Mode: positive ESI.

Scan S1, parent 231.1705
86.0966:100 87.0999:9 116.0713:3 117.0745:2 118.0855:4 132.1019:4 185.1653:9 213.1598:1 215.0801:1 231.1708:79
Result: C11H23N2O3+; most likely C11H22N2O3 as [M+H]+. No structure assigned. Likely class: Carboxylic acids and derivatives. Estimated probability 1.00. Observed at 2.2 min.
Peaks: 231.1708 = C11H23N2O3+ precursor; 185.1653 = C10H21N2O+ (CH2O2 lost); 118.0855 = C5H12NO2+ (C6H11NO lost); 86.0966 = C5H12N+ (C6H11NO3 lost)
Structure candidates for C11H22N2O3 [M+H]+, most likely first: 0.30 CCCCNCC(=O)NC(C(=O)O)C(C)C; 0.12 Leucylvaline, CC(C)CC(N)C(=O)NC(C(=O)O)C(C)C; 0.07 H-Ile-Val-OH, CCC(C)C(N)C(=O)NC(C(=O)O)C(C)C; 0.04 Valylleucine, CC(C)CC(NC(=O)C(N)C(C)C)C(=O)O; 0.47 none of these

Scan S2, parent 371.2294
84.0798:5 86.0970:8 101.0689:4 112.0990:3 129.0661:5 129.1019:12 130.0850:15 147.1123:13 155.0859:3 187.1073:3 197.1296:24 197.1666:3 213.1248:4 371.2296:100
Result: The ion is C17H31N4O5+. Likely class: Polypeptides. A better scan would help confirm this. Estimated probability 0.98. Observed at 2.1 min.
Peaks: 371.2296 = C17H31N4O5+ precursor; 213.1248 = C10H17N2O3+ (C7H14N2O2 lost); 197.1296 = C10H17N2O2+ (C7H14N2O3 lost); 187.1073 = C8H15N2O3+ (C9H16N2O2 lost); 155.0859 = C12H11+; 147.1123 = C6H15N2O2+; 129.1019 = C6H13N2O+; 129.0661 = C5H9N2O2+; 86.0970 = C5H12N+
Structure candidates, most likely first: 0.19 Pyroglutamylisoleucyllysine, CCC(C)C(NC(=O)C1CCC(=O)N1)C(=O)NC(CCCCN)C(=O)O as [M+H]+; 0.07 PyroGlu-Leu-Lys, CC(C)CC(NC(=O)C1CCC(=O)N1)C(=O)NC(CCCCN)C(=O)O as [M+H]+; 0.04 glutamylisoleucyllysine, CCC(C)C(NC(=O)C(N)CCC(=O)O)C(=O)NC(CCCCN)C(=O)O as [M+H-H2O]+; 0.04 glutamylleucyllysine, CC(C)CC(NC(=O)C(N)CCC(=O)O)C(=O)NC(CCCCN)C(=O)O as [M+H-H2O]+; 0.66 none of these

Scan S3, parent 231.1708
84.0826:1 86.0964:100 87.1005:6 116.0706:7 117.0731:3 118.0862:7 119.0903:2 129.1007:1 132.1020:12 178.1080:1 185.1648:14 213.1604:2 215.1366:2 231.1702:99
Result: C11H23N2O3+; most likely C11H22N2O3 as [M+H]+. No structure assigned. Likely class: Carboxylic acids and derivatives. Estimated probability 1.00. Observed at 2.2 min.
Peaks: 231.1702 = C11H23N2O3+ precursor; 185.1648 = C10H21N2O+ (CH2O2 lost); 132.1020 = C6H14NO2+ (C5H9NO lost); 118.0862 = C5H12NO2+ (C6H11NO lost); 116.0706 = C5H10NO2+ (C6H13NO lost); 86.0964 = C5H12N+ (C6H11NO3 lost)
Structure candidates for C11H22N2O3 [M+H]+, most likely first: 0.30 CCCCNCC(=O)NC(C(=O)O)C(C)C; 0.12 Leucylvaline, CC(C)CC(N)C(=O)NC(C(=O)O)C(C)C; 0.07 H-Ile-Val-OH, CCC(C)C(N)C(=O)NC(C(=O)O)C(C)C; 0.04 Valylleucine, CC(C)CC(NC(=O)C(N)C(C)C)C(=O)O; 0.47 none of these

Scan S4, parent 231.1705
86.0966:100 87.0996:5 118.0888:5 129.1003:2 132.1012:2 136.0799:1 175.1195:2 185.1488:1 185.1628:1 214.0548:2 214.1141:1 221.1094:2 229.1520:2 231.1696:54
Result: C11H23N2O3+; most likely C11H22N2O3 as [M+H]+. No structure assigned. Likely class: Carboxylic acids and derivatives. A better scan would help confirm this. Estimated probability 0.93. Observed at 2.1 min.
Peaks: 231.1696 = C11H23N2O3+ precursor; 86.0966 = C5H12N+ (C6H11NO3 lost)
Structure candidates for C11H22N2O3 [M+H]+, most likely first: 0.30 CCCCNCC(=O)NC(C(=O)O)C(C)C; 0.11 Leucylvaline, CC(C)CC(N)C(=O)NC(C(=O)O)C(C)C; 0.06 H-Ile-Val-OH, CCC(C)C(N)C(=O)NC(C(=O)O)C(C)C; 0.04 Valylleucine, CC(C)CC(NC(=O)C(N)C(C)C)C(=O)O; 0.49 none of these

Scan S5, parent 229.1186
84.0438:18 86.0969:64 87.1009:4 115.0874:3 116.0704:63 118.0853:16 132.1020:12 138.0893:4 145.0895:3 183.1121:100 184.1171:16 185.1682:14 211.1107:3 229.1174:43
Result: Tentatively Pyroglutamylvaline, CC(C)C(NC(=O)C1CCC(=O)N1)C(=O)O or a related isomer (C10H16N2O4, [M+H]+). Likely class: Carboxylic acids and derivatives. Estimated probability 0.58. Observed at 2.2 min.
Peaks: 229.1174 = C10H17N2O4+ precursor; 183.1121 = C9H15N2O2+ (CH2O2 lost); 132.1020 = C6H14NO2+ (C4H3NO2 lost); 116.0704 = C5H10NO2+ (C5H7NO2 lost); 86.0969 = C5H12N+ (C5H5NO4 lost); 84.0438 = C4H6NO+ (C6H11NO3 lost)
Structure candidates for C10H16N2O4 [M+H]+, most likely first: 0.58 Pyroglutamylvaline, CC(C)C(NC(=O)C1CCC(=O)N1)C(=O)O; 0.04 3-(3,6-dioxo-5-propan-2-ylpiperazin-2-yl)propanoic acid, CC(C)C1NC(=O)C(CCC(=O)O)NC1=O; 0.38 none of these

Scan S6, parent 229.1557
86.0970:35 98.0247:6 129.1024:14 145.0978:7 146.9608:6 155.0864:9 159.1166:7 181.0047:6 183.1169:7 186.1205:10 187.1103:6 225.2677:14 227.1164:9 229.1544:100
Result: The ion is C11H21N2O3+. A better scan would help confirm this. Observed at 2.1 min.

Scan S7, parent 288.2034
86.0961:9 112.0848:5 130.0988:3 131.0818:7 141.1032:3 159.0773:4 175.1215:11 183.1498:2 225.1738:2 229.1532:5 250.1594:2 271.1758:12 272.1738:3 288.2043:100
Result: Formula candidates: C12H26N5O3+ (score 0.90, explains 79%). Top candidate: [M+H]+ of C12H25N5O3. If C12H26N5O3+: peaks explained: 271.1758 C12H23N4O3+, 183.1498 C10H19N2O+, 159.0773 C6H11N2O3+, 141.1032 C7H13N2O+, 131.0818 C5H11N2O2+, 86.0961 C5H12N+. Observed at 2.1 min.

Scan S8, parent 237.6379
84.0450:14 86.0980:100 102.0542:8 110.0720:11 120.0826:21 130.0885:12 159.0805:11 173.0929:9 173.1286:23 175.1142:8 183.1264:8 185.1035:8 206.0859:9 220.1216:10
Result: No confident match or formula. Observed at 2.1 min.

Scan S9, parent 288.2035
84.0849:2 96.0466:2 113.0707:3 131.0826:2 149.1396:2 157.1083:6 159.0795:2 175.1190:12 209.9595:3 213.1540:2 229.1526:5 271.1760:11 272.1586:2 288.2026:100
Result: Formula candidates: C12H26N5O3+ (score 0.66, explains 67%). Top candidate: [M+H]+ of C12H25N5O3. If C12H26N5O3+: assigned ions: 271.1760 C12H23N4O3+, 175.1190 C6H15N4O2+, 157.1083 C6H13N4O+, 149.1396 C5H17N4O+, 131.0826 C5H11N2O2+, 113.0707 C5H9N2O+. Precursor loses NH3 to 271.1760. Observed at 2.1 min.

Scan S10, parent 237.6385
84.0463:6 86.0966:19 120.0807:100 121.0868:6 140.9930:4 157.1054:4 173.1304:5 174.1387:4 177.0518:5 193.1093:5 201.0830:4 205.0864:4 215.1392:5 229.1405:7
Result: Unknown. Observed at 2.1 min.

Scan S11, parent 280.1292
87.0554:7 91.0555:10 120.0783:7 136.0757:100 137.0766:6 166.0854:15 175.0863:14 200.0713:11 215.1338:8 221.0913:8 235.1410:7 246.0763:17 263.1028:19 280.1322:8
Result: C13H18N3O4+; most likely C13H17N3O4 as [M+H]+. No structure assigned. Likely class: Carboxylic acids and derivatives. Estimated probability 0.89. Observed at 2.1 min.
Peaks: 280.1322 = C13H18N3O4+ precursor; 263.1028 = C13H15N2O4+ (NH3 lost); 221.0913 = C11H13N2O3+ (C2H5NO lost); 200.0713 = C12H10NO2+ (CH8N2O2 lost); 175.0863 = C10H11N2O+ (C3H7NO3 lost); 166.0854 = C9H12NO2+ (C4H6N2O2 lost); 136.0757 = C8H10NO+ (C5H8N2O3 lost); 87.0554 = C3H7N2O+ (C10H11NO3 lost)

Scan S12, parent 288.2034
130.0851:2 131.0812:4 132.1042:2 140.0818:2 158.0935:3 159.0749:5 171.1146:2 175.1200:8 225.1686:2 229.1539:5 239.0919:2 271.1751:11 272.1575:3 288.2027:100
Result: Formula candidates: C12H26N5O3+ (score 0.72, explains 66%). Top candidate: [M+H]+ of C12H25N5O3. If C12H26N5O3+: peaks explained: 271.1751 C12H23N4O3+, 229.1539 C11H21N2O3+, 175.1200 C6H15N4O2+, 158.0935 C6H12N3O2+, 140.0818 C6H10N3O+, 131.0812 C5H11N2O2+. Observed at 2.1 min.

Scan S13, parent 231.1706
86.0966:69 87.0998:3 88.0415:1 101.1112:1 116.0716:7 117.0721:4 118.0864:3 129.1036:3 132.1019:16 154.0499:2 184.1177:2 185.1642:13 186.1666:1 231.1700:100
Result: C11H23N2O3+; most likely C11H22N2O3 as [M+H]+. No structure assigned. Likely class: Carboxylic acids and derivatives. Estimated probability 0.99. Observed at 2.2 min.
Peaks: 231.1700 = C11H23N2O3+ precursor; 185.1642 = C10H21N2O+ (CH2O2 lost); 132.1019 = C6H14NO2+ (C5H9NO lost); 118.0864 = C5H12NO2+ (C6H11NO lost); 116.0716 = C5H10NO2+ (C6H13NO lost); 86.0966 = C5H12N+ (C6H11NO3 lost)
Structure candidates for C11H22N2O3 [M+H]+, most likely first: 0.30 CCCCNCC(=O)NC(C(=O)O)C(C)C; 0.12 Leucylvaline, CC(C)CC(N)C(=O)NC(C(=O)O)C(C)C; 0.07 H-Ile-Val-OH, CCC(C)C(N)C(=O)NC(C(=O)O)C(C)C; 0.04 Valylleucine, CC(C)CC(NC(=O)C(N)C(C)C)C(=O)O; 0.47 none of these

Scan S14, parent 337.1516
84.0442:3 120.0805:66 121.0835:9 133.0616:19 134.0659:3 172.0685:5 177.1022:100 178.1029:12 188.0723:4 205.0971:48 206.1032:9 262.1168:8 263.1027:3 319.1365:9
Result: Tentatively NCC(=O)NC(Cc1ccccc1)C(=O)NCC(=O)NCC(=O)O or a related isomer (C15H20N4O5, [M+H]+). Likely class: Polypeptides. Estimated probability 0.64. Observed at 2.2 min.
Peaks: 205.0971 = C11H13N2O2+ (C4H8N2O3 lost); 177.1022 = C10H13N2O+ (C5H8N2O4 lost); 133.0616 = C4H9N2O3+; 120.0805 = C8H10N+
Structure candidates for C15H20N4O5 [M+H]+, most likely first: 0.64 NCC(=O)NC(Cc1ccccc1)C(=O)NCC(=O)NCC(=O)O; 0.36 none of these

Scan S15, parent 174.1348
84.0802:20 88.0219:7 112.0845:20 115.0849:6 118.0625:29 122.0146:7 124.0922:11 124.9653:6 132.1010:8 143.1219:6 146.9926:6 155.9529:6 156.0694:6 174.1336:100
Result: No confident match or formula. Observed at 2.1 min.

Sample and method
Source: Homo sapiens
MS platform: maXis
Study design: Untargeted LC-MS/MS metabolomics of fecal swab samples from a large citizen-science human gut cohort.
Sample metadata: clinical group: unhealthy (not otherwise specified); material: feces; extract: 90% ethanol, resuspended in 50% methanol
Project: AmericanGut3K dataset
Repository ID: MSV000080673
